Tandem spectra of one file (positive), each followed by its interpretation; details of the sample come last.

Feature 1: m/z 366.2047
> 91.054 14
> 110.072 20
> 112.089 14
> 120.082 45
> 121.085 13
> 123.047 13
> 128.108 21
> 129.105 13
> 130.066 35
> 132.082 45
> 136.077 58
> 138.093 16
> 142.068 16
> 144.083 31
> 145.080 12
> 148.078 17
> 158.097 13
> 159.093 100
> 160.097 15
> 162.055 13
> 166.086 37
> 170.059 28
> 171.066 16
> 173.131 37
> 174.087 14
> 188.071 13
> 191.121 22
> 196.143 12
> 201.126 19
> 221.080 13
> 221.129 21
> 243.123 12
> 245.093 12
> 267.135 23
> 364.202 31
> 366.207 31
Tentative composition C18H28N3O5+. This scan alone may not settle the call. (p = 0.84). Eluted at 3.3 min.
Structure candidates for C18H27N3O5 [M+H]+, most likely first: 0.11 Tyr-Ala-Leu, CC(C)CC(NC(=O)C(C)NC(=O)C(N)Cc1ccc(O)cc1)C(=O)O; 0.05 Tyr-Leu-Ala, CC(C)CC(NC(=O)C(N)Cc1ccc(O)cc1)C(=O)NC(C)C(=O)O; 0.04 Ile-Tyr-Ala, CCC(C)C(N)C(=O)NC(Cc1ccc(O)cc1)C(=O)NC(C)C(=O)O; 0.03 Tyr-Ile-Ala, CCC(C)C(NC(=O)C(N)Cc1ccc(O)cc1)C(=O)NC(C)C(=O)O; 0.03 Ala-Tyr-Ile, CCC(C)C(NC(=O)C(Cc1ccc(O)cc1)NC(=O)C(C)N)C(=O)O; 0.74 something else
Peak assignments: 91.054: C7H7+; 110.072: C5H8N3+; 120.082: C8H10N+; 128.108: C7H14NO+; 130.066: C9H8N+; 132.082: C9H10N+; 136.077: C8H10NO+; 138.093: C8H12NO+; 158.097: C11H12N+; 159.093: C10H11N2+; 162.055: C9H8NO2+; 166.086: C9H12NO2+; 170.059: C11H8NO+ (C7H20N2O4 lost); 171.066: C8H11O4+ (C10H17N3O lost); 173.131: C8H17N2O2+ (C10H11NO3 lost); 174.087: C6H12N3O3+ (C12H16O2 lost); 188.071: C11H10NO2+ (C7H18N2O3 lost); 196.143: C10H18N3O+ (C8H10O4 lost); 221.129: C12H17N2O2+ (C6H11NO3 lost); 243.123: C12H19O5+ (C6H9N3 lost); 267.135: C13H19N2O4+ (C5H9NO lost)

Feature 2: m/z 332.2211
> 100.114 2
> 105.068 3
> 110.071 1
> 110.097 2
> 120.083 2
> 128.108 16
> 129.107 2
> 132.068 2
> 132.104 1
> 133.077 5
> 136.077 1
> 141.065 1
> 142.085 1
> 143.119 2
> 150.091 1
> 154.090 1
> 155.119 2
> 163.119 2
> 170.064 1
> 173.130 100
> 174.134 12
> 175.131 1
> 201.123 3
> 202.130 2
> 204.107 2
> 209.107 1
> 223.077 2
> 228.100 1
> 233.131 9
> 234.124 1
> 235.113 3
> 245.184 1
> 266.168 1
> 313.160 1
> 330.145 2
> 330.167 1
Likely formula C15H29N3O5 ([M+H]+, ion C15H30N3O5+). This scan alone may not settle the call. (p = 0.85). Eluted at 3.3 min.
Peak assignments: 128.108: C7H14NO+; 133.077: C8H9N2+ (C7H21NO5 lost); 173.130: C8H17N2O2+ (C7H13NO3 lost); 233.131: C13H17N2O2+ (C2H13NO3 lost)

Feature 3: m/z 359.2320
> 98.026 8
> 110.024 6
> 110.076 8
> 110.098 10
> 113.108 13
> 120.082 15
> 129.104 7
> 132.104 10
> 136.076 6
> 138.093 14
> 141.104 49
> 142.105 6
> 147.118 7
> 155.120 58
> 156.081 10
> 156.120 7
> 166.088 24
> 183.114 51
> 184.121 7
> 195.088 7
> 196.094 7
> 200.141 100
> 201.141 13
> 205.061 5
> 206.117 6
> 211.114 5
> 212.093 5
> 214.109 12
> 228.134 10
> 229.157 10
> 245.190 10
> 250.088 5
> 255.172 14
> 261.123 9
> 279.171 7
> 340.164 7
Likely formula C16H30N4O5 ([M+H]+, ion C16H31N4O5+). This scan alone may not settle the call. (p = 0.81). Eluted at 3.3 min.
Peak assignments: 110.024: C5H4NO2+; 110.098: C7H12N+; 113.108: C6H13N2+; 120.082: C8H10N+; 129.104: C6H13N2O+; 132.104: C6H14NO2+; 136.076: C8H10NO+; 138.093: C8H12NO+; 141.104: C7H13N2O+; 147.118: C11H15+; 155.120: C8H15N2O+; 156.081: C11H10N+; 166.088: C9H12NO2+ (C7H19N3O3 lost); 183.114: C9H15N2O2+ (C7H16N2O3 lost); 195.088: C8H11N4O2+ (C8H20O3 lost); 196.094: C5H14N3O5+ (C11H17N lost); 200.141: C9H18N3O2+ (C7H13NO3 lost); 201.141: C13H17N2+ (C3H14N2O5 lost); 212.093: C10H14NO4+ (C6H17N3O lost); 214.109: C10H16NO4+ (C6H15N3O lost); 228.134: C10H18N3O3+ (C6H13NO2 lost); 229.157: C11H21N2O3+ (C5H10N2O2 lost); 255.172: C13H23N2O3+ (C3H8N2O2 lost); 261.123: C9H17N4O5+ (C7H14 lost); 279.171: C15H23N2O3+ (CH8N2O2 lost)

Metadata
Species: Homo sapiens
Instrument: maXis
Study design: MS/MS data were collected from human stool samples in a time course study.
Method: maXis instrument, MS/MS
Material: stool
Dataset: Human Stool Study from Human Stool
